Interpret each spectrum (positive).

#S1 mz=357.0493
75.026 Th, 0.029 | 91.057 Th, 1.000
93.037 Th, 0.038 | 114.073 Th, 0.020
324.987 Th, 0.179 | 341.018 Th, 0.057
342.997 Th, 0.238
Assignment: Ranked ion formulas (unconfirmed): C15H18ClN2O2S2+ (63% of fragment height). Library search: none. Eluted at 8.1 min.

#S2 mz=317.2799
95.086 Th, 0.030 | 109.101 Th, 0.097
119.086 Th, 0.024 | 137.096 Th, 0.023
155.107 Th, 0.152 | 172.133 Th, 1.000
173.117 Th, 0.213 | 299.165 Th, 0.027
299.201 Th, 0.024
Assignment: Fragments with one fitting formula: 173.117 C9H17O3+, 172.133 C9H18NO2+, 109.101 C8H13+. Ranked ion formulas (unconfirmed): C17H37N2O3+ (81% of fragment height). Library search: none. Eluted at 8.1 min.

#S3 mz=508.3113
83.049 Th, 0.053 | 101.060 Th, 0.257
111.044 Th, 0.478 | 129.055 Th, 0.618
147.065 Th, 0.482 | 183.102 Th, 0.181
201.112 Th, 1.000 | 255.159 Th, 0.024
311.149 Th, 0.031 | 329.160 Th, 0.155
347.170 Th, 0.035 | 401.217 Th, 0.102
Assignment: Likely O=C(CCCCC(=O)OCCCCOC(=O)CCCCC(=O)OCCCCO)OCCCCO (C24H42O10, [M+NH4]+). Likely class: Carboxylic acids and derivatives. Eluted at 8.2 min.
Chance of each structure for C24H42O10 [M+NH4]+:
- O=C(CCCCC(=O)OCCCCOC(=O)CCCCC(=O)OCCCCO)OCCCCO: 0.78
- other: 0.22

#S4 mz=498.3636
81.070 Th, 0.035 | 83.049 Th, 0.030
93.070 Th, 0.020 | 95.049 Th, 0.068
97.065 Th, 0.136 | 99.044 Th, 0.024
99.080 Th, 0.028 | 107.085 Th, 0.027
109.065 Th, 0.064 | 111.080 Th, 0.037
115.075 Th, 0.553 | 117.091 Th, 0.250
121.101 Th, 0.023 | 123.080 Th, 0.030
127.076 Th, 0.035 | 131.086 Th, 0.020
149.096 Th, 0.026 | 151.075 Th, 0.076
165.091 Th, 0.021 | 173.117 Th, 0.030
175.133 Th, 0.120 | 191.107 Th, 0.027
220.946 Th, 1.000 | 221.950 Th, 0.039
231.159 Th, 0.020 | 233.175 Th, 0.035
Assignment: Ion C24H52NO9+, likely [M+NH4]+ of C24H48O9; structure open. Eluted at 8.2 min.

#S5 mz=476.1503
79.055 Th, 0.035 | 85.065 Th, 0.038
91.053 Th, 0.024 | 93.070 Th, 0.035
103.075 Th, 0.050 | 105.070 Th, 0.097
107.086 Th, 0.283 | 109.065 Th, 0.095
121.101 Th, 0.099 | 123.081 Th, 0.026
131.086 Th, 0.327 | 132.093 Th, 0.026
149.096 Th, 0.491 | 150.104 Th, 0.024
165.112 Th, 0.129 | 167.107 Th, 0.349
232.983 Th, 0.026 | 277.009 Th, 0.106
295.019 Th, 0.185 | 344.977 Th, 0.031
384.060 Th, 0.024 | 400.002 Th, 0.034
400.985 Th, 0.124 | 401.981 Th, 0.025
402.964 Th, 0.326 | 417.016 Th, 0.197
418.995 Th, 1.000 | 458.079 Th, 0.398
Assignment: Fragments with one fitting formula: 167.107 C10H15O2+, 165.112 C7H17O4+, 149.096 C10H13O+, 131.086 C10H11+, 121.101 C9H13+, 109.065 C7H9O+, 107.086 C8H11+, 105.070 C8H9+. No confident formula. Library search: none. Eluted at 8.2 min.

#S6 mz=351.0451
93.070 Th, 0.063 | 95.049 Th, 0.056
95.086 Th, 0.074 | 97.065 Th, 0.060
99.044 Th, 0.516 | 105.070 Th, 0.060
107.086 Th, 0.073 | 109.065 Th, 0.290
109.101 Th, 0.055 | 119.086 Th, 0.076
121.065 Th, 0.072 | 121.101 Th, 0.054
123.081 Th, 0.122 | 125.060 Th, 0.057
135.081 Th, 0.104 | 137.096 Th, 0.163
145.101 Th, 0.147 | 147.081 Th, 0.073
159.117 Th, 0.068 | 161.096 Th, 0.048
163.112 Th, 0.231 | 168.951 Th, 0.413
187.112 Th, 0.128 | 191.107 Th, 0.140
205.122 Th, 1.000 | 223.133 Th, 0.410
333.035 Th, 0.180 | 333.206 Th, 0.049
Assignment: Mass differences fit H2O to 333.035. Fragments with one fitting formula: 145.101 C11H13+, 137.096 C9H13O+, 135.081 C9H11O+, 123.081 C8H11O+, 119.086 C9H11+, 109.065 C7H9O+, 99.044 C5H7O2+, 95.086 C7H11+. No confident formula. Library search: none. Eluted at 8.3 min.

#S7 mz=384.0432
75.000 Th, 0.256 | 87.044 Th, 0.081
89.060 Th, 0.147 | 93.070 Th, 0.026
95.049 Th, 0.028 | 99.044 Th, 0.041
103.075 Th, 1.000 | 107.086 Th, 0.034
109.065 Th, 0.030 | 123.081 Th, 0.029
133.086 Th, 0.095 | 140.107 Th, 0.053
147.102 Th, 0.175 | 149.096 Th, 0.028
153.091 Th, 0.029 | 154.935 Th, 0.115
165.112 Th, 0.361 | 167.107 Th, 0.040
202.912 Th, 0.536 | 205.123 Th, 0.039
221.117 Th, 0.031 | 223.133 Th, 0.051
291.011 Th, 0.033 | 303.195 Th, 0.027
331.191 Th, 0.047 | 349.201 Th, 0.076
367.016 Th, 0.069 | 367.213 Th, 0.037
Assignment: Fragments with one fitting formula: 165.112 C7H17O4+, 147.102 C7H15O3+, 140.107 C8H14NO+, 133.086 C6H13O3+, 103.075 C5H11O2+, 89.060 C4H9O2+, 87.044 C4H7O2+. Ranked ion formulas (unconfirmed): C14H20Cl2NO5S+ (84% of fragment height). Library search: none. Eluted at 8.3 min.

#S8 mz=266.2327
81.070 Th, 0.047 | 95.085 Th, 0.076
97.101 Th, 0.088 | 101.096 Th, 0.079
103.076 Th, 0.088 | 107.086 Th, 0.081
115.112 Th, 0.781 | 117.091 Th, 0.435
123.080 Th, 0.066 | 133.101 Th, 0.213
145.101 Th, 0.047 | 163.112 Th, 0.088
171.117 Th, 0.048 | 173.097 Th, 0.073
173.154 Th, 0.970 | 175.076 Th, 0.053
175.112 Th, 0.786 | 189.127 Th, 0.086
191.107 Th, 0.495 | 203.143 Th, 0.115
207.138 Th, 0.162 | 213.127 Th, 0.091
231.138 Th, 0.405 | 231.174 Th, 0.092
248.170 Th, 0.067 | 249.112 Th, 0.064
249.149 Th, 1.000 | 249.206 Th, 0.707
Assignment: Mass differences fit NH3 to 249.206. Ion C13H32NO4+, likely [M+NH4]+ of C13H28O4; structure open. Likely class: Organooxygen compounds. Eluted at 8.4 min.

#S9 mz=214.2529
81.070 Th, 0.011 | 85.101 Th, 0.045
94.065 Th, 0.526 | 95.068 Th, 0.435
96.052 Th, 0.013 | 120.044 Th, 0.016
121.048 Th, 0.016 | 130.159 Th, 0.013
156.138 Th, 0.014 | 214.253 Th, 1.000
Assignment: Ion formula C14H32N+; adduct and structure open. Eluted at 8.4 min.

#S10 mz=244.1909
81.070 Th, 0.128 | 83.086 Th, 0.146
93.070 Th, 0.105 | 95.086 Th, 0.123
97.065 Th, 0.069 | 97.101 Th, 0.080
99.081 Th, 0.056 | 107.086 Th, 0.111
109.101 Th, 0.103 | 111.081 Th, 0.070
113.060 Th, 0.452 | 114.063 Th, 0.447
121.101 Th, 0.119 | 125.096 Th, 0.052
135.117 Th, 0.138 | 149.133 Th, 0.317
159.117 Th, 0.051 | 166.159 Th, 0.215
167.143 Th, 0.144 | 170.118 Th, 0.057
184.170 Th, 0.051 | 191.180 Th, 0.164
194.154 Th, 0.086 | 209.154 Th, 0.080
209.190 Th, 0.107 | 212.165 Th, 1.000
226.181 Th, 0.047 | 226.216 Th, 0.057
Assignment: Mass differences fit CH4O to 212.165. Ion C13H26NO3+, likely [M+H]+ of C13H25NO3; structure open. Eluted at 8.4 min.

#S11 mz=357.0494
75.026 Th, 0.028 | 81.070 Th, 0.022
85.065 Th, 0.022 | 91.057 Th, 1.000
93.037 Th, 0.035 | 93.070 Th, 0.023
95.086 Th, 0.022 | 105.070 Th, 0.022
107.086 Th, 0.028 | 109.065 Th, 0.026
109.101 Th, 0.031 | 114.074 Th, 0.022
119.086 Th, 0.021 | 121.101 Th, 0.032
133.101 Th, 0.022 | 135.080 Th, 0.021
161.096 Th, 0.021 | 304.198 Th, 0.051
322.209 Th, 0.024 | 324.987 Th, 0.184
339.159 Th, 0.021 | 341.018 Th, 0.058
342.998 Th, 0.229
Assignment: Ranked ion formulas (unconfirmed): C15H18ClN2O2S2+ (70% of fragment height). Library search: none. Eluted at 8.5 min.

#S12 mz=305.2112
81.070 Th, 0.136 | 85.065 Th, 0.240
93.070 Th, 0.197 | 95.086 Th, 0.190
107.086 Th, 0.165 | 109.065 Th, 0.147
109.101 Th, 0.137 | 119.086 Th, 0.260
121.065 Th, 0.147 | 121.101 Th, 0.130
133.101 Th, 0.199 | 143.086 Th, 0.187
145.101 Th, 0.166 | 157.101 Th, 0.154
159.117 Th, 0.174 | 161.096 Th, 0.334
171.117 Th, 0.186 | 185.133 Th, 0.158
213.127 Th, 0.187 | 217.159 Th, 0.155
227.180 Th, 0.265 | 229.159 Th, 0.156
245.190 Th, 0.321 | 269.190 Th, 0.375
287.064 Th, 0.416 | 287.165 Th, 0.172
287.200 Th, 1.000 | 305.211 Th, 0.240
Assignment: Mass differences fit H2O to 287.200, 2 H2O to 269.190, C2H4O2 to 245.190. Ion C19H29O3+, likely [M+H]+ of C19H28O3; structure open. Eluted at 8.5 min.

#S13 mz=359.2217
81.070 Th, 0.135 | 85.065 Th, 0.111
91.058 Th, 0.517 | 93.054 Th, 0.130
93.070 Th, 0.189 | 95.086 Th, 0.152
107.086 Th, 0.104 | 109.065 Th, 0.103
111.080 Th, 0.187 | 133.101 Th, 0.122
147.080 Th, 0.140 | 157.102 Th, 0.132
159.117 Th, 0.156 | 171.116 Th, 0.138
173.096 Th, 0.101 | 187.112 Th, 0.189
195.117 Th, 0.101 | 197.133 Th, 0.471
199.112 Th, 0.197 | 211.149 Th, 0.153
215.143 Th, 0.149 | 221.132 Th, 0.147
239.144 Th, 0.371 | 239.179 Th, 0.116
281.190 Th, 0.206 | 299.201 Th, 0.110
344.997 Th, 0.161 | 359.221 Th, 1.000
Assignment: Mass differences fit C2H4O2 to 299.201. Best ion formula, uncertain: C22H31O4+. Eluted at 8.5 min.

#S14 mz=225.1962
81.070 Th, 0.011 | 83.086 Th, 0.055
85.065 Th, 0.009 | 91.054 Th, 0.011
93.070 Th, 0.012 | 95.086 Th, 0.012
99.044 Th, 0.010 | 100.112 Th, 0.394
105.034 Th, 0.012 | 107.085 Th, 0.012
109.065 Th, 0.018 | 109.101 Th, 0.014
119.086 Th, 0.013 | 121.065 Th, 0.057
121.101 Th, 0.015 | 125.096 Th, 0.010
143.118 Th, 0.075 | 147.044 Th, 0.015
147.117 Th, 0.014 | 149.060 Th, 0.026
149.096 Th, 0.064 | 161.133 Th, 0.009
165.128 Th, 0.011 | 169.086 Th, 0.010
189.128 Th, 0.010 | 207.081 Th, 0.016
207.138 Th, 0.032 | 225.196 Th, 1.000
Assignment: Likely Dicyclohexylurea, O=C(NC1CCCCC1)NC1CCCCC1 or a close isomer (C13H24N2O, [M+H]+). Eluted at 8.6 min.
Chance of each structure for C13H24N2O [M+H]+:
- Dicyclohexylurea, O=C(NC1CCCCC1)NC1CCCCC1: 0.49
- other: 0.51

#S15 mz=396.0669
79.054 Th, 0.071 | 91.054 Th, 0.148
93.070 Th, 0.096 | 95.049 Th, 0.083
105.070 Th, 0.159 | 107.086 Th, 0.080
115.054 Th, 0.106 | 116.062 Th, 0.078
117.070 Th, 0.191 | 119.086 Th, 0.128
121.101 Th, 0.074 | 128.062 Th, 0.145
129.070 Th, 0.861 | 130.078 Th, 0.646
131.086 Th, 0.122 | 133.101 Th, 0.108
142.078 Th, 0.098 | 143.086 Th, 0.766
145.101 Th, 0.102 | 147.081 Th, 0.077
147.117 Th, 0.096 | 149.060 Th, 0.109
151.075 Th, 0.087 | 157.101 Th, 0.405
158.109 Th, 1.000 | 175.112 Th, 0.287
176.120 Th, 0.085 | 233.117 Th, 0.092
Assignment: Fragments with one fitting formula: 157.101 C12H13+, 143.086 C11H11+, 131.086 C10H11+, 129.070 C10H9+, 119.086 C9H11+, 117.070 C9H9+, 105.070 C8H9+, 91.054 C7H7+. Ranked ion formulas (unconfirmed): C11H20NNaO11P+ (100% of fragment height); C18H19ClNO5S+ (100% of fragment height). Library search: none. Eluted at 8.7 min.

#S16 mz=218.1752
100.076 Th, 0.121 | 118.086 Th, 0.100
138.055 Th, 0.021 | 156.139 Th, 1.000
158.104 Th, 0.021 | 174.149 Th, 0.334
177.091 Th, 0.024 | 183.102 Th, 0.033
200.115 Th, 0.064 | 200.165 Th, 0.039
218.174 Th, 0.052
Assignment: Ion C11H24NO3+, likely [M+H]+ of C11H23NO3; structure open. Eluted at 8.8 min.

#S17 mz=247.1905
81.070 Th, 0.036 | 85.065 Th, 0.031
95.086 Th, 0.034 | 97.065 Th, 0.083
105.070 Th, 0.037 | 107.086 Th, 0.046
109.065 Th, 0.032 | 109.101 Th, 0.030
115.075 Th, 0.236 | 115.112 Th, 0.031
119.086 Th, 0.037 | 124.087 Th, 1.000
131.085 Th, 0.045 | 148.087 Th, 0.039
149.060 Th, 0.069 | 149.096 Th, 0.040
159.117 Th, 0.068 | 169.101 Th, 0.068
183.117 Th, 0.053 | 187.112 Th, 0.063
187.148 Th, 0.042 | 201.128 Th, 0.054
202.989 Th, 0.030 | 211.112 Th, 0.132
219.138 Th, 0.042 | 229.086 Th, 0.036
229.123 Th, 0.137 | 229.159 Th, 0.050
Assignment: Ion formula C13H27O4+; adduct and structure open. This ion alone may not settle the call. Eluted at 8.8 min.

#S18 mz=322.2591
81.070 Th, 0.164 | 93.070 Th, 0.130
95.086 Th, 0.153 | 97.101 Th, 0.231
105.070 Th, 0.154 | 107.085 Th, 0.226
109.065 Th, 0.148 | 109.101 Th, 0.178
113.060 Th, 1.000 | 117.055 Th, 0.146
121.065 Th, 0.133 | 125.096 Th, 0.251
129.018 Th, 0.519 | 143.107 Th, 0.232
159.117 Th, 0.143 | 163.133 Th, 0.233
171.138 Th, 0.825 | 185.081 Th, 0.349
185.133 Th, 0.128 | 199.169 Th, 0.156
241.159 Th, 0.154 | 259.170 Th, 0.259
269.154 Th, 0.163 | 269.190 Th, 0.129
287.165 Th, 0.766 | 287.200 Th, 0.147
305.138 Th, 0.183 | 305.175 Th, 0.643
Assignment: Fragments with one fitting formula: 163.133 C8H19O3+, 113.060 C6H9O2+, 109.101 C8H13+, 107.085 C8H11+, 105.070 C8H9+, 97.101 C7H13+, 95.086 C7H11+, 81.070 C6H9+. No confident formula. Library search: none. Eluted at 8.8 min.

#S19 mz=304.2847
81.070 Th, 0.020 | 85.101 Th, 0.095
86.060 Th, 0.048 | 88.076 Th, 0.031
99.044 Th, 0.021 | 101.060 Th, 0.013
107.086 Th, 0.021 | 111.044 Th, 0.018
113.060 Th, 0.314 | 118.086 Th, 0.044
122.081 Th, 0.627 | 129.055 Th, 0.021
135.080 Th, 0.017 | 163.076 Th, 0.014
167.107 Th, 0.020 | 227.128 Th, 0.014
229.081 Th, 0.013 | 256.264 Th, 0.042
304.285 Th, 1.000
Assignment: Best ion formula, uncertain: C17H38NO3+. Eluted at 8.8 min.
Chance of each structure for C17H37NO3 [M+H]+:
- N,N-bis(2-hydroxyethyl)tridecan-1-amine oxide, CCCCCCCCCCCCC[N+]([O-])(CCO)CCO: 0.44
- other: 0.56

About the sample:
Source given for the study: environmental samples
Mass spectrometer: Q Exactive
Study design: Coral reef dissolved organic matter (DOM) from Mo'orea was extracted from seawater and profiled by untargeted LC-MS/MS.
Material: seawater DOM (PPL extract)
Method: Q Exactive LC-MS/MS, PPL extract
Setting: coral reef, Mo'orea
Data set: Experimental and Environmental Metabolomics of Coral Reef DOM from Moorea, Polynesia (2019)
